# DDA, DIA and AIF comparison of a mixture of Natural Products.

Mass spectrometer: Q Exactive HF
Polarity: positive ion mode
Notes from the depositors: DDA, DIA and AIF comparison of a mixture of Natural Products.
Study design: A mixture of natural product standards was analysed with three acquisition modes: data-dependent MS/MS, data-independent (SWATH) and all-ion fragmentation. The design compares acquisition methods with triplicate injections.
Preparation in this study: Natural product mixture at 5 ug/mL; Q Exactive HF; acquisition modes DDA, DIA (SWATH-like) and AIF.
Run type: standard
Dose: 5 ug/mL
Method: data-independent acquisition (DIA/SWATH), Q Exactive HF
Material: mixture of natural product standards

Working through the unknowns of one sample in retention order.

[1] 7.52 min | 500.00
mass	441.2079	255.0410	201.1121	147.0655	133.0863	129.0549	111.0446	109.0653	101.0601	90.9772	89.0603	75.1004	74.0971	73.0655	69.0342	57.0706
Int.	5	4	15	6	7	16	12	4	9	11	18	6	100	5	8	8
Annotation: Fragments with one fitting formula: 147.0655 C6H11O4+, 133.0863 C6H13O3+, 129.0549 C6H9O3+, 111.0446 C6H7O2+, 101.0601 C5H9O2+, 89.0603 C4H9O2+, 74.0971 C4H12N+. Commonly read as 89.0603 (polyethylene glycol unit), though other structures fit. No formula scored well. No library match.

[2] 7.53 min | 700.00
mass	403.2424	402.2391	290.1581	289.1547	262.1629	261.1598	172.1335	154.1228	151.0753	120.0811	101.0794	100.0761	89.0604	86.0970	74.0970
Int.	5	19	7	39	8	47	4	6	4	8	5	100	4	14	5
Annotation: Fragments with one fitting formula: 154.1228 C9H16NO+, 120.0811 C8H10N+, 100.0761 C5H10NO+, 86.0970 C5H12N+, 74.0970 C4H12N+. No formula scored well. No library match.

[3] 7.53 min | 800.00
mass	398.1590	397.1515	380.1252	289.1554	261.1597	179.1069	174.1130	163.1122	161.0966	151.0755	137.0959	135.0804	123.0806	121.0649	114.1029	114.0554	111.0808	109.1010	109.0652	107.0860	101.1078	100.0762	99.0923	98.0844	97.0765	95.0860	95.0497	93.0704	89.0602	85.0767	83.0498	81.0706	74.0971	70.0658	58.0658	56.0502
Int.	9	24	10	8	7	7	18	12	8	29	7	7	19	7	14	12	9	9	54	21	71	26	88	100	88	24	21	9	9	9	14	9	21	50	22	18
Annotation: Fragments with one fitting formula: 174.1130 C8H16NO3+, 163.1122 C11H15O+, 137.0959 C9H13O+, 135.0804 C9H11O+, 123.0806 C8H11O+, 121.0649 C8H9O+, 114.1029 C5H12N3+, 114.0554 C5H8NO2+, 111.0808 C7H11O+, 109.1010 C8H13+, 109.0652 C7H9O+, 107.0860 C8H11+, 101.1078 C5H13N2+, 100.0762 C5H10NO+, 99.0923 C5H11N2+, 97.0765 C5H9N2+, 95.0860 C7H11+, 95.0497 C6H7O+, 93.0704 C7H9+, 89.0602 C4H9O2+, 85.0767 C4H9N2+, 83.0498 C5H7O+, 74.0971 C4H12N+, 70.0658 C4H8N+. Commonly read as 70.0658 (proline immonium), though other structures fit. No formula scored well. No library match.

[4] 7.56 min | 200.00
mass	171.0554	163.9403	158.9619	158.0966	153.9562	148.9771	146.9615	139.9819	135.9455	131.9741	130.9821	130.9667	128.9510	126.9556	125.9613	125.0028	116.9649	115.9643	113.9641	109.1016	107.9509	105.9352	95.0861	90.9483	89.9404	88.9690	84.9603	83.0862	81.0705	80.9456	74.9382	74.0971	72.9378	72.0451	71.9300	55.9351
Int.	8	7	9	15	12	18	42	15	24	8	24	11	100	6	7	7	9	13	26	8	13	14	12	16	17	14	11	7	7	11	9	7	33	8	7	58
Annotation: Reads as inorganic or metal-containing ion. Confidence 0.80.

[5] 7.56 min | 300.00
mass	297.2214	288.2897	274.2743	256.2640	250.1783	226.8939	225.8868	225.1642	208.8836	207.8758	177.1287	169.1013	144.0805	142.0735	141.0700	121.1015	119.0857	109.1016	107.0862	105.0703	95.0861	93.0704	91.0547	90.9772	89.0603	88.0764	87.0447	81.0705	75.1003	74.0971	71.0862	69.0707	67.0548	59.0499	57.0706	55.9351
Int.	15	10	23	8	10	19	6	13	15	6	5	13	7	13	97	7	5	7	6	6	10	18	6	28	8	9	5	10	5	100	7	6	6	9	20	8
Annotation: Fragments with one fitting formula: 95.0861 C7H11+, 93.0704 C7H9+, 91.0547 C7H7+, 89.0603 C4H9O2+, 88.0764 C4H10NO+, 87.0447 C4H7O2+, 81.0705 C6H9+, 74.0971 C4H12N+, 71.0862 C5H11+, 67.0548 C5H7+. No formula scored well. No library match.

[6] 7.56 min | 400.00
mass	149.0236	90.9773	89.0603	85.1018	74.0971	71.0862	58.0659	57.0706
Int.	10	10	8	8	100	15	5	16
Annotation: Fragments with one fitting formula: 89.0603 C4H9O2+, 85.1018 C6H13+, 74.0971 C4H12N+. No formula scored well. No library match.

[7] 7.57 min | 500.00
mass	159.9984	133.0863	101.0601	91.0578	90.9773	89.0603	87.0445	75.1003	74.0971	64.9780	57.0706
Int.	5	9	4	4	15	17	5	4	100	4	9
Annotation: Fragments with one fitting formula: 133.0863 C6H13O3+, 89.0603 C4H9O2+, 74.0971 C4H12N+. Commonly read as 89.0603 (polyethylene glycol unit), though other structures fit. No formula scored well. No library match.

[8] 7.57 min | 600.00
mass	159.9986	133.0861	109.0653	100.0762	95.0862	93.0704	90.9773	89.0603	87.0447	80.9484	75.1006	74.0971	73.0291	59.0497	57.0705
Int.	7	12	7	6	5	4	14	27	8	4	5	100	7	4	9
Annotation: Fragments with one fitting formula: 133.0861 C6H13O3+, 109.0653 C7H9O+, 100.0762 C5H10NO+, 95.0862 C7H11+, 89.0603 C4H9O2+, 87.0447 C4H7O2+, 74.0971 C4H12N+, 73.0291 C3H5O2+, 57.0705 C4H9+. Commonly read as 89.0603 (polyethylene glycol unit), though other structures fit. No formula scored well. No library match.

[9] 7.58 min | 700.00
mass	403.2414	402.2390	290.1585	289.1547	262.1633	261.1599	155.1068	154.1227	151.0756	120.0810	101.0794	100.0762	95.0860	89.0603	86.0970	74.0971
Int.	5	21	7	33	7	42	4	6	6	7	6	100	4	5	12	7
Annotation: Fragments with one fitting formula: 154.1227 C9H16NO+, 151.0756 C9H11O2+, 120.0810 C8H10N+, 100.0762 C5H10NO+, 86.0970 C5H12N+, 74.0971 C4H12N+. No formula scored well. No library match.

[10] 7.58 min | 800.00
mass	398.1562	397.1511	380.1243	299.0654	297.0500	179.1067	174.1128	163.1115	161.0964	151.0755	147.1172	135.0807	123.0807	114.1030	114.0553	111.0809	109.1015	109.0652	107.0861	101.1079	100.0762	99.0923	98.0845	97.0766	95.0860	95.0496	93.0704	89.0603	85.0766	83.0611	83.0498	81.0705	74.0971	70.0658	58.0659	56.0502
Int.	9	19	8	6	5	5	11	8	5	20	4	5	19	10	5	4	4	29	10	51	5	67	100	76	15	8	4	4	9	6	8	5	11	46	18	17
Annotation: Fragments with one fitting formula: 174.1128 C8H16NO3+, 135.0807 C9H11O+, 123.0807 C8H11O+, 114.1030 C5H12N3+, 109.0652 C7H9O+, 107.0861 C8H11+, 101.1079 C5H13N2+, 100.0762 C5H10NO+, 99.0923 C5H11N2+, 97.0766 C5H9N2+, 95.0860 C7H11+, 95.0496 C6H7O+, 85.0766 C4H9N2+, 83.0498 C5H7O+, 81.0705 C6H9+, 74.0971 C4H12N+. No formula scored well. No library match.

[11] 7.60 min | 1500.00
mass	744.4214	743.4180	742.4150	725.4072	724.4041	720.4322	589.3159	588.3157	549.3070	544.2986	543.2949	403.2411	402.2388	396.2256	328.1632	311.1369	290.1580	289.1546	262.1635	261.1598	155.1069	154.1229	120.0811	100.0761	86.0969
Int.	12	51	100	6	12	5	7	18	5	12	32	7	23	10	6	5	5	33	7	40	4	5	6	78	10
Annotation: Fragments with one fitting formula: 120.0811 C8H10N+, 100.0761 C5H10NO+, 86.0969 C5H12N+. No formula scored well. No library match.

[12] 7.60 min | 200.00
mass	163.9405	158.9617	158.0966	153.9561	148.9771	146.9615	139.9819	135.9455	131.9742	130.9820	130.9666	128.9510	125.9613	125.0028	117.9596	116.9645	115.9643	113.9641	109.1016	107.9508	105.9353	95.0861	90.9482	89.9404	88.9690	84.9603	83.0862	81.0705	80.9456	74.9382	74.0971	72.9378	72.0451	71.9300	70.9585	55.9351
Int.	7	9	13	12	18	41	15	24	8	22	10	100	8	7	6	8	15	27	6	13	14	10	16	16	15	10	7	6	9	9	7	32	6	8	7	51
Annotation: Reads as inorganic or metal-containing ion. Confidence 0.80.

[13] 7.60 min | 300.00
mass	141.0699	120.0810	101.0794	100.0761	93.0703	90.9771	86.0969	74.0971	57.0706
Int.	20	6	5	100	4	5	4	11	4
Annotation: Fragments with one fitting formula: 74.0971 C4H12N+. No formula scored well. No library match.

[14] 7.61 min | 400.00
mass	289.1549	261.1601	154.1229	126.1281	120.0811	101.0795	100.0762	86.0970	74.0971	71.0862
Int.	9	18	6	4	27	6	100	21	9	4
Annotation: Fragments with one fitting formula: 154.1229 C9H16NO+, 120.0811 C8H10N+, 100.0762 C5H10NO+, 86.0970 C5H12N+, 74.0971 C4H12N+. Commonly read as 120.0811 (phenylalanine immonium), 86.0970 (leucine or isoleucine immonium), though other structures fit. No formula scored well. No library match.

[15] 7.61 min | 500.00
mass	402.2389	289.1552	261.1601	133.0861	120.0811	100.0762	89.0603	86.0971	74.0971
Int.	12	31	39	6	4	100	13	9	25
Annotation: Fragments with one fitting formula: 133.0861 C6H13O3+, 100.0762 C5H10NO+, 89.0603 C4H9O2+, 86.0971 C5H12N+, 74.0971 C4H12N+. No formula scored well. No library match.

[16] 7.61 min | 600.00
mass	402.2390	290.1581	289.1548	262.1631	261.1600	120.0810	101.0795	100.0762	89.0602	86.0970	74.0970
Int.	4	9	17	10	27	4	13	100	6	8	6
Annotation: Fragments with one fitting formula: 100.0762 C5H10NO+, 89.0602 C4H9O2+, 86.0970 C5H12N+, 74.0970 C4H12N+. No formula scored well. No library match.
